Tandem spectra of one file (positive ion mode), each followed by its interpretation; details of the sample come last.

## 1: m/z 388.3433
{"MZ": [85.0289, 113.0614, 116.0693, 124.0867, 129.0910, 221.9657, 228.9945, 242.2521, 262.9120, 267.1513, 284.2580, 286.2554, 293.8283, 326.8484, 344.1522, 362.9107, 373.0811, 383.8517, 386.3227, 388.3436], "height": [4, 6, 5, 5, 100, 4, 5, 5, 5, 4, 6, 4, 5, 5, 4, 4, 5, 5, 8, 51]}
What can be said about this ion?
Tentative formulas, best first: C22H46NO4+ (score 0.20, explains 32%). It comes off at 244 s.

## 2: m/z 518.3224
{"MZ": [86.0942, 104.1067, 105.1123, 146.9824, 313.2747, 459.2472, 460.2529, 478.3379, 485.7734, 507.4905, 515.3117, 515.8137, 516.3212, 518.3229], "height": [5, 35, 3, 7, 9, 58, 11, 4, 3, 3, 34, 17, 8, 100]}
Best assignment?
Likely the lipid LPC 16:0 (C24H50NO7P, [M+Na]+). Confidence 0.87. It comes off at 246 s.
Fragment ions: 518.3229 precursor; 459.2472 C21H41NaO7P+ (C3H9N lost); 313.2747 C19H37O3+; 146.9824 C2H5NaO4P+; 104.1067 C5H14NO+

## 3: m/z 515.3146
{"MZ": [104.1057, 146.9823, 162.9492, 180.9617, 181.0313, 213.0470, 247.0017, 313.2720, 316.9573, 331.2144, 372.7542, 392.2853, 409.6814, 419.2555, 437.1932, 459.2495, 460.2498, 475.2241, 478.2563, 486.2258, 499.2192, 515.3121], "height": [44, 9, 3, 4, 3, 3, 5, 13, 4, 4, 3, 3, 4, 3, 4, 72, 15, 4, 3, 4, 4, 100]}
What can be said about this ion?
Precursor loses C4H8 to 459.2495. By mass alone: 104.1057 C5H14NO+. Commonly read as 104.1057 (choline), though other structures fit. It comes off at 247 s.

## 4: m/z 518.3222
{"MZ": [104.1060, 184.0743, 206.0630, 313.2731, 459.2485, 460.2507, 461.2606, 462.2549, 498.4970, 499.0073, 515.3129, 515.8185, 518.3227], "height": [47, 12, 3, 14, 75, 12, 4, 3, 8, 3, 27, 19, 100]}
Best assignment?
Likely the lipid LPC 16:0 (C24H50NO7P, [M+Na]+). Confidence 0.85. It comes off at 249 s.
Fragment ions: 518.3227 precursor; 461.2606 C21H43NaO7P+ (C3H7N lost); 459.2485 C21H41NaO7P+ (C3H9N lost); 313.2731 C19H37O3+; 104.1060 C5H14NO+

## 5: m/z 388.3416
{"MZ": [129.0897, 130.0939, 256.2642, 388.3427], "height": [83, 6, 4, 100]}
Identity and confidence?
Tentative formulas, best first: C22H46NO4+ (score 0.22, explains 34%). It comes off at 253 s.

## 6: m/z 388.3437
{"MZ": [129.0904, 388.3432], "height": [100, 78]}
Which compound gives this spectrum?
Tentative formulas, best first: C22H46NO4+ (score 0.67, explains 38%). Top candidate: [M+H]+ of C22H45NO4. It comes off at 254 s.

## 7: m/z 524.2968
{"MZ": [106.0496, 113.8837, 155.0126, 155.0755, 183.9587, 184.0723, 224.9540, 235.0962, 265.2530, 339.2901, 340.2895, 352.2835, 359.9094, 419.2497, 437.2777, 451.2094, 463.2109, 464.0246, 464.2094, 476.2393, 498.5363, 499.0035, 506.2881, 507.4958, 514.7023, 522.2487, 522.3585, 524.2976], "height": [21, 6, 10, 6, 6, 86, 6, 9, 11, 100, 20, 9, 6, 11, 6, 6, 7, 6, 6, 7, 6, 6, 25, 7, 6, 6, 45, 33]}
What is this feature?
C24H47NO9P+; most likely C24H46NO9P as [M+H]+. No structure assigned. Class: Glycerophospholipids. Confidence 0.94. It comes off at 255 s.
Fragment ions: 524.2976 precursor; 506.2881 C24H45NO8P+ (H2O lost); 476.2393 C22H39NO8P+ (C2H8O lost); 451.2094 C20H36O9P+ (C4H11N lost); 352.2835 C21H38NO3+ (C3H9O6P lost); 339.2901 C21H39O3+ (C3H8NO6P lost); 265.2530 C18H33O+; 235.0962 C13H15O4+; 184.0723 C5H15NO4P+; 106.0496 C3H8NO3+

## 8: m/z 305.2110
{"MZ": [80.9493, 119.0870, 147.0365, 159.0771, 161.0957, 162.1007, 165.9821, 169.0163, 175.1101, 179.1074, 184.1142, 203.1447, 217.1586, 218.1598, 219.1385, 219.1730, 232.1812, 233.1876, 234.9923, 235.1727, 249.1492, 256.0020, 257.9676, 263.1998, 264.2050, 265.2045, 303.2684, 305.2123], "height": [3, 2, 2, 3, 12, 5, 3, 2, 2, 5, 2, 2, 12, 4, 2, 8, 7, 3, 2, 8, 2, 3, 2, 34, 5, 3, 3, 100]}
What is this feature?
Best ion formula, uncertain: C19H29O3+. This scan alone may not settle the call. Confidence 0.83. It comes off at 257 s.
Fragment ions: 305.2123 precursor; 263.1998 C17H27O2+ (C2H2O lost); 249.1492 C15H21O3+ (C4H8 lost); 219.1730 C15H23O+ (C4H6O2 lost); 219.1385 C14H19O2+ (C5H10O lost); 217.1586 C15H21O+ (C4H8O2 lost); 203.1447 C14H19O+ (C5H10O2 lost); 179.1074 C11H15O2+ (C8H14O lost); 161.0957 C11H13O+ (C8H16O2 lost)
Structure candidates for C19H28O3 [M+H]+, most likely first: 11beta,17beta-dihydroxyandrost-4-ene-3-one, CC12CCC(=O)C=C1CCC1C2C(O)CC2(C)C(O)CCC12, p=8%; 6beta-hydroxytestosterone, CC12CCC(=O)C=C1C(O)CC1C2CCC2(C)C(O)CCC12, p=4%; not listed, p=88%

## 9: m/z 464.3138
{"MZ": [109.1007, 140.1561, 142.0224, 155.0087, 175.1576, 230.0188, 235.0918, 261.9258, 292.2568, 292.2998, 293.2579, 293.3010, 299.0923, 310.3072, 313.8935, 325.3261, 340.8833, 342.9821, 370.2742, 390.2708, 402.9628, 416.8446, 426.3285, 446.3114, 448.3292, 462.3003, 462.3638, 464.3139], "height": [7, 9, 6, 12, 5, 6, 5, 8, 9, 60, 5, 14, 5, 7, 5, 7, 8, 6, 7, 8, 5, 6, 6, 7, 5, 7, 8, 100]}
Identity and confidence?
Best ion formula, uncertain: C23H47NO6P+. It comes off at 267 s.

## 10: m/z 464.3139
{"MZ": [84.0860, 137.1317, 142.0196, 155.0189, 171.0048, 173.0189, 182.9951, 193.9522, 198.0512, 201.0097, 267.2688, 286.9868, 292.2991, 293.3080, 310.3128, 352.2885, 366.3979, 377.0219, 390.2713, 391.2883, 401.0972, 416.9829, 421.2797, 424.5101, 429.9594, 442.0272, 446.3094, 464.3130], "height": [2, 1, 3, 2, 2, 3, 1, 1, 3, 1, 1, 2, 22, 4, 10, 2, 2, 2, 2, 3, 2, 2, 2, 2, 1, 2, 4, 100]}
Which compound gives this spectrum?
Tentatively the lipid LPE O-18:2 (C23H46NO6P, [M+H]+). Confidence 0.58. It comes off at 269 s.
Fragment ions: 464.3130 precursor; 310.3128 C20H40NO+ (C3H7O5P lost); 292.2991 C20H38N+ (C3H9O6P lost); 267.2688 C18H35O+ (C5H12NO5P lost); 198.0512 C5H13NO5P+; 171.0048 C3H8O6P+; 137.1317 C10H17+

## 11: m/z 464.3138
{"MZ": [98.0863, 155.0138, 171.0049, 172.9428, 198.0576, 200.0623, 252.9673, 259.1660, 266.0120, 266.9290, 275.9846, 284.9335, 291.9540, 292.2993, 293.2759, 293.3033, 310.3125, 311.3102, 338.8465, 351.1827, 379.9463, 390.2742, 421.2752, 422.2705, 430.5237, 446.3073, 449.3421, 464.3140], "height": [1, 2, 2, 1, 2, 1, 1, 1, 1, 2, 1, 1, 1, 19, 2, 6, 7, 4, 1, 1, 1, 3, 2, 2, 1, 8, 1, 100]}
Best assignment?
Likely the lipid LPE O-18:2 (C23H46NO6P, [M+H]+). Confidence 0.74. It comes off at 270 s.
Fragment ions: 464.3140 precursor; 390.2742 C20H41NO4P+ (C3H6O2 lost); 310.3125 C20H40NO+ (C3H7O5P lost); 292.2993 C20H38N+ (C3H9O6P lost); 171.0049 C3H8O6P+

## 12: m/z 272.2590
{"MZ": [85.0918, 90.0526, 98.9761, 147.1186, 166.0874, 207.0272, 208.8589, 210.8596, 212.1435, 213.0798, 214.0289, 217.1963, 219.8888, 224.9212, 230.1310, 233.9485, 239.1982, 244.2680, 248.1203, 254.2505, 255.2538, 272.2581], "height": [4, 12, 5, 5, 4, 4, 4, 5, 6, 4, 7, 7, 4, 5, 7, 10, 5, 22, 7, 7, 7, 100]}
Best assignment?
Best ion formula, uncertain: C16H34NO2+. It comes off at 272 s.

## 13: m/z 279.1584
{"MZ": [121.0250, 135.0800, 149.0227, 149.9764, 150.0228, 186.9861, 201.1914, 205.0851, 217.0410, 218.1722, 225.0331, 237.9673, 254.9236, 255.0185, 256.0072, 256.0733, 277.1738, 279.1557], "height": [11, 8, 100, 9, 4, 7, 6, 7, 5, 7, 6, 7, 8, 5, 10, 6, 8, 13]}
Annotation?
[M+H]+ of C16H22O4; a weak lead is Dibutyl phthalate, CCCCOC(=O)c1ccccc1C(=O)OCCCC or something close to it. Confidence 0.55. It comes off at 280 s.
Fragment ions: 279.1557 precursor; 205.0851 C12H13O3+ (C4H10O lost); 149.0227 C8H5O3+ (C8H18O lost); 135.0800 C9H11O+ (C7H12O3 lost)
Structure candidates for C16H22O4 [M+H]+, most likely first: Dibutyl phthalate, CCCCOC(=O)c1ccccc1C(=O)OCCCC, p=13%; Butyl isobutyl phthalate, CCCCOC(=O)c1ccccc1C(=O)OCC(C)C, p=4%; Octyl hydrogen phthalate, CCCCCCCCOC(=O)c1ccccc1C(=O)O, p=4%; Diisobutyl phthalate, CC(C)COC(=O)c1ccccc1C(=O)OCC(C)C, p=3%; not listed, p=76%

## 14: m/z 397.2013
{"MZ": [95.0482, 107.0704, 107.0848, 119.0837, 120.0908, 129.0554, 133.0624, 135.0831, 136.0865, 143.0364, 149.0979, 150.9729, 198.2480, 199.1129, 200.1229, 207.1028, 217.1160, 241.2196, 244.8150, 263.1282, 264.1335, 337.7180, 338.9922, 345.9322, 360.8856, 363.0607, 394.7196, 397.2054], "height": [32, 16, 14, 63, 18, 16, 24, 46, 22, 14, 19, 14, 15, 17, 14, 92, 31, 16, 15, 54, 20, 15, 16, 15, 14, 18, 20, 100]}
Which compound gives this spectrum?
By mass alone: 107.0704 C4H11O3+. It comes off at 291 s.

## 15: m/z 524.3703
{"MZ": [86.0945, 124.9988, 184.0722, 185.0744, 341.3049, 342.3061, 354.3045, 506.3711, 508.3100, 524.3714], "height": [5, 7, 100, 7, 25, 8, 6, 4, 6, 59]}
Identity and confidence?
Composition C26H55NO7P+; not identified further. This scan alone may not settle the call. Confidence 0.98. It comes off at 292 s.
Fragment ions: 524.3714 precursor; 341.3049 C21H41O3+ (C5H14NO4P lost); 184.0722 C5H15NO4P+; 124.9988 C2H6O4P+

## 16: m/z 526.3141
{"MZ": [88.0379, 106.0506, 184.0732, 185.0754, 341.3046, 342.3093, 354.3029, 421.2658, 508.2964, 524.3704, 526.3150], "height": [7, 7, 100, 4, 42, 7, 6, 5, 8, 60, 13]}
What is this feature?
Likely the lipid LPS 18:0 (C24H48NO9P, [M+H]+). Confidence 0.85. It comes off at 293 s.
Fragment ions: 526.3150 precursor; 354.3029 C21H40NO3+ (C3H9O6P lost); 341.3046 C21H41O3+ (C3H8NO6P lost); 184.0732 C5H15NO4P+; 106.0506 C3H8NO3+; 88.0379 C3H6NO2+

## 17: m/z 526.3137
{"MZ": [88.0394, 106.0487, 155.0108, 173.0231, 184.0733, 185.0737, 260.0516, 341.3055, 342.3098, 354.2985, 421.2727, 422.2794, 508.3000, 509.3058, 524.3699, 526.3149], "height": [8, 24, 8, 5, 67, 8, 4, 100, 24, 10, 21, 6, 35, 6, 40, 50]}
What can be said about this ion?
Tentatively the lipid LPS 18:0 (C24H48NO9P, [M+H]+). Confidence 0.56. It comes off at 294 s.
Fragment ions: 526.3149 precursor; 508.3000 C24H47NO8P+ (H2O lost); 421.2727 C21H42O6P+ (C3H7NO3 lost); 354.2985 C21H40NO3+ (C3H9O6P lost); 341.3055 C21H41O3+ (C3H8NO6P lost); 260.0516 C6H15NO8P+; 184.0733 C5H15NO4P+; 155.0108 C3H8O5P+; 106.0487 C3H8NO3+; 88.0394 C3H6NO2+

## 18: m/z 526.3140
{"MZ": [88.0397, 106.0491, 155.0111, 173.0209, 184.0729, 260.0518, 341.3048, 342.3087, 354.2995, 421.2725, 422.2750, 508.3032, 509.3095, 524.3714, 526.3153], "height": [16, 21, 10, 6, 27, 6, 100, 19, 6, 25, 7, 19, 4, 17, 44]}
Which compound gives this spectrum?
Tentatively the lipid LPS 18:0 (C24H48NO9P, [M+H]+). Confidence 0.56. It comes off at 295 s.
Fragment ions: 526.3153 precursor; 508.3032 C24H47NO8P+ (H2O lost); 421.2725 C21H42O6P+ (C3H7NO3 lost); 354.2995 C21H40NO3+ (C3H9O6P lost); 341.3048 C21H41O3+ (C3H8NO6P lost); 260.0518 C6H15NO8P+; 184.0729 C5H15NO4P+; 173.0209 C3H10O6P+; 155.0111 C3H8O5P+; 106.0491 C3H8NO3+; 88.0397 C3H6NO2+

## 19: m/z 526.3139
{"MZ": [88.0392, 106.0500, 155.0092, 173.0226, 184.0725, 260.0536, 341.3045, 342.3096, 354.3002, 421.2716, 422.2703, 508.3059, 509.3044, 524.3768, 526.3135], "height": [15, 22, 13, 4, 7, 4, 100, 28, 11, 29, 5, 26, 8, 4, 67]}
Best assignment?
Tentatively the lipid LPS 18:0 (C24H48NO9P, [M+H]+). Confidence 0.56. It comes off at 297 s.
Fragment ions: 526.3135 precursor; 508.3059 C24H47NO8P+ (H2O lost); 421.2716 C21H42O6P+ (C3H7NO3 lost); 354.3002 C21H40NO3+ (C3H9O6P lost); 341.3045 C21H41O3+ (C3H8NO6P lost); 184.0725 C5H15NO4P+; 155.0092 C3H8O5P+; 106.0500 C3H8NO3+; 88.0392 C3H6NO2+

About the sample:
Organism or sample type: Mus musculus
MS platform: Bruker impact HD (Q-TOF)
Preparation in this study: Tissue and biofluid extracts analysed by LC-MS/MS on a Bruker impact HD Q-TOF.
Treatment: poly(I:C) (maternal immune stimulation)
Time: embryonic day 17.5
Dataset: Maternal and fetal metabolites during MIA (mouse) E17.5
